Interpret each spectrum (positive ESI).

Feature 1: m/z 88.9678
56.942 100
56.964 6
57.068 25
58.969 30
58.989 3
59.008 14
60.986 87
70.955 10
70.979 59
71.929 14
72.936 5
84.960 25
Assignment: Reads as inorganic or metal-containing ion. RT 19.1 min.

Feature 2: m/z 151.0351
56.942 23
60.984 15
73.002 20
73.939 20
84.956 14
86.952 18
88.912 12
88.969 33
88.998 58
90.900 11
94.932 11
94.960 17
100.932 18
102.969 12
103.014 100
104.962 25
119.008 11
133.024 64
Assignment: Losses from the precursor: H2O to 133.024, CH4O to 119.008. RT 19.1 min.

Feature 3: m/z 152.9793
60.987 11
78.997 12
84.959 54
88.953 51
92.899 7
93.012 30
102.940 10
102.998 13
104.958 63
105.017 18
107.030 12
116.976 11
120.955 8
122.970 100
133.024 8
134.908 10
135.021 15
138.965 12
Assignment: Reads as inorganic or metal-containing ion. RT 19.1 min.

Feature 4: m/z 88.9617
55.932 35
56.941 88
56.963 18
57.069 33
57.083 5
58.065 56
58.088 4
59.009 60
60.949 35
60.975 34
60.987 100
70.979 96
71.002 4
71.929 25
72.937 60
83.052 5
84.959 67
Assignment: Reads as inorganic or metal-containing ion. RT 19.2 min.

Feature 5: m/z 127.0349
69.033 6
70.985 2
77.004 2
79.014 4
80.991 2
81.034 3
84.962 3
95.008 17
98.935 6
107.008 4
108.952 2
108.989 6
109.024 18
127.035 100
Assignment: Likely magnesium adduct ion: MgC3H7N2O2+. This scan alone may not settle the call. RT 19.2 min.

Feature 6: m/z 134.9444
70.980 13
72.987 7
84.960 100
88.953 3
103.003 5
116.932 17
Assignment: Reads as inorganic or metal-containing ion. RT 19.2 min.

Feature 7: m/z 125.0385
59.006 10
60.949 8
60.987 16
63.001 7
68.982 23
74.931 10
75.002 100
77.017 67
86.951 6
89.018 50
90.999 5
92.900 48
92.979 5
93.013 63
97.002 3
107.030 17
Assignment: Likely aluminium adduct ion: AlC2H10O4+. RT 19.2 min.

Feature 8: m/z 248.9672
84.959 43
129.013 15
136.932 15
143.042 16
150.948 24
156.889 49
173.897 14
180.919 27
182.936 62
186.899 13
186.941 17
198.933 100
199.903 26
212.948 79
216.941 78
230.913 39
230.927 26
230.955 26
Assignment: Reads as inorganic or metal-containing ion. This scan alone may not settle the call. RT 19.3 min.

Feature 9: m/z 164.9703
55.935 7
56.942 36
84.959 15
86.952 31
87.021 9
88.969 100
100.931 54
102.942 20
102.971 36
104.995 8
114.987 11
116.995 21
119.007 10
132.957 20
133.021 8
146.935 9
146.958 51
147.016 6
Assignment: Reads as inorganic or metal-containing ion. RT 19.3 min.

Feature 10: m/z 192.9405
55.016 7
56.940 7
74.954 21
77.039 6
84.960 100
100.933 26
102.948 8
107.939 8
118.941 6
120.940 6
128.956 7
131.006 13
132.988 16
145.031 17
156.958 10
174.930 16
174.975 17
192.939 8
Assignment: Losses from the precursor: H2O to 174.930. RT 19.3 min.

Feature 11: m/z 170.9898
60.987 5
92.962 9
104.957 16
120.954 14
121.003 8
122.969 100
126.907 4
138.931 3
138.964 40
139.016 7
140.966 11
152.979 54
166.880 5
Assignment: Reads as inorganic or metal-containing ion. RT 19.4 min.

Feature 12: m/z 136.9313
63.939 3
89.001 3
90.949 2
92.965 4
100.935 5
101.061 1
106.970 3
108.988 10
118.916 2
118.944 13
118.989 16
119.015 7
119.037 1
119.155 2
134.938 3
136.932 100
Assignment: Reads as inorganic or metal-containing ion. This scan alone may not settle the call. RT 19.4 min.

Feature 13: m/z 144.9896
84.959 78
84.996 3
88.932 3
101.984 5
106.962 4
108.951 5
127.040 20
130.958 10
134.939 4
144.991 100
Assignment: Reads as inorganic or metal-containing ion. RT 19.4 min.

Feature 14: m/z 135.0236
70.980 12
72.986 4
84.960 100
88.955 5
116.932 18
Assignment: Reads as inorganic or metal-containing ion. RT 19.4 min.

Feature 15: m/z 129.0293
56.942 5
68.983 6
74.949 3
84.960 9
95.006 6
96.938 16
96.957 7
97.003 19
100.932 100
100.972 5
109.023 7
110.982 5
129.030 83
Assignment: Reads as inorganic or metal-containing ion. RT 19.4 min.

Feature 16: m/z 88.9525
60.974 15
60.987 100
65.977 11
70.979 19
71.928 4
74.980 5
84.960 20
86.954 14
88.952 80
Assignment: Reads as inorganic or metal-containing ion. RT 19.4 min.

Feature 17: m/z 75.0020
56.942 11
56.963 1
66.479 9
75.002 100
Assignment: Reads as inorganic or metal-containing ion. RT 19.5 min.

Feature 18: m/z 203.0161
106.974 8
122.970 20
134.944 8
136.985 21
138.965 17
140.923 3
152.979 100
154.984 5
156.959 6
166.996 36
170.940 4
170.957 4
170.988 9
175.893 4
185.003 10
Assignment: Reads as inorganic or metal-containing ion. RT 19.5 min.

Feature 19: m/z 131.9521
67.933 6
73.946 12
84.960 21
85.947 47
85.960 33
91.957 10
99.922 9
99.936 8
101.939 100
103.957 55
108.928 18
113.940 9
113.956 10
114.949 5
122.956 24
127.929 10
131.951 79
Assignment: Reads as inorganic or metal-containing ion. RT 19.6 min.

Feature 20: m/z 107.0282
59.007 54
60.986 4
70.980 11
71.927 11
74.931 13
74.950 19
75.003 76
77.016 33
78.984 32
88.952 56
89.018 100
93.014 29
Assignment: Losses from the precursor: H2O to 89.018, CH4O to 75.003. RT 19.6 min.

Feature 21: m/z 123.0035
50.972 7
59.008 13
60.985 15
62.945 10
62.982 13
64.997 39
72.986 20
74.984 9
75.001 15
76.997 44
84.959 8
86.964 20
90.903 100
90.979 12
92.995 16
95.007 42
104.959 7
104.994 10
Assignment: Losses from the precursor: CH2O2 to 76.997, CH4S to 75.001, C2H4O2 to 62.982. RT 19.6 min.

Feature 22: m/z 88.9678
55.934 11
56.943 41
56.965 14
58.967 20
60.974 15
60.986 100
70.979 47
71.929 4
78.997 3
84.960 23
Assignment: Reads as inorganic or metal-containing ion. RT 19.7 min.

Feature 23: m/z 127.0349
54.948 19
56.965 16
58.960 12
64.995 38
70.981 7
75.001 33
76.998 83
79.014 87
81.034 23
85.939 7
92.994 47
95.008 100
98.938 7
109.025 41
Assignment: Likely magnesium adduct ion: MgC3H7N2O2+. RT 19.7 min.

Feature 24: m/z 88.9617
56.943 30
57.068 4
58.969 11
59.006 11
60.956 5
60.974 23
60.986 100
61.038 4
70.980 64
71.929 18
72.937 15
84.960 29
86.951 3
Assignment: Reads as inorganic or metal-containing ion. RT 19.7 min.

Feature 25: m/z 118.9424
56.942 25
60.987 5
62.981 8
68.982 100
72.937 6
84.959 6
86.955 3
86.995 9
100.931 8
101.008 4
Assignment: Reads as inorganic or metal-containing ion. RT 19.7 min.

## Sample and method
Species: Mus musculus
Mass spectrometer: 6545 Q-TOF LC/MS
This injection: material: bronchoalveolar lavage fluid; treatment: LPS ARDS plus IL4 engineered EVs; health: ARDS model; latitude and longitude as deposited: 40.00 N, 83.02 W; extract: chloroform-methanol-water (1:3:1)
Project: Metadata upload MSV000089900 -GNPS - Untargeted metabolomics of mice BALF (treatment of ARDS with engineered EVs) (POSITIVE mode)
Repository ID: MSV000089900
